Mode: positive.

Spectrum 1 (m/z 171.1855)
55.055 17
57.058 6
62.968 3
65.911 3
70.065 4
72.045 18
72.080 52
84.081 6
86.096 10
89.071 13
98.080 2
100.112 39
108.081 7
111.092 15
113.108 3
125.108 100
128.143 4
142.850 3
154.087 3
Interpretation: Low-mass fragments fit 100.112 C6H14N+, 86.096 C5H12N+, 84.081 C5H10N+, 72.080 C4H10N+. No formula scored well. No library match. RT 786 s.

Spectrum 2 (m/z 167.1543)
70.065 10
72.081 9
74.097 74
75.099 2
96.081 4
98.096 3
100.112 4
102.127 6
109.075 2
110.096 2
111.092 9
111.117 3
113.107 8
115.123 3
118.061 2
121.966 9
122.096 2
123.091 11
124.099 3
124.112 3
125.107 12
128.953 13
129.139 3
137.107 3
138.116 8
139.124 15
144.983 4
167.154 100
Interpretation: Low-mass fragments fit 125.107 C7H13N2+, 123.091 C7H11N2+, 113.107 C6H13N2+, 111.092 C6H11N2+, 100.112 C6H14N+, 96.081 C6H10N+, 74.097 C4H12N+, 72.081 C4H10N+, 70.065 C4H8N+. No formula scored well. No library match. RT 791 s.

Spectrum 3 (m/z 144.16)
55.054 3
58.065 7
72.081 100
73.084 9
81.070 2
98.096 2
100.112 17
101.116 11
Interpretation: Low-mass fragments fit 100.112 C6H14N+, 72.081 C4H10N+. No formula scored well. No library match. RT 801 s.

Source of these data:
Organism: Homo sapiens
Acquired on: Q Exactive
Study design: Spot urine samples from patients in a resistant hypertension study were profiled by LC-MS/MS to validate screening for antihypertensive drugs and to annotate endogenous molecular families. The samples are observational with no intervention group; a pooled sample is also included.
Method: pHILIC, Q Exactive, positive mode MS/MS
Clinical group: resistant hypertension patients
Smoking: ExSmoker
Material: urine
Extract: chloroform/methanol/water (1:3:1)
Dataset: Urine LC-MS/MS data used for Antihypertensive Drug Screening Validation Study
Keywords: urine, drug screening, metabolomics, antihypertensives, human, metabolism
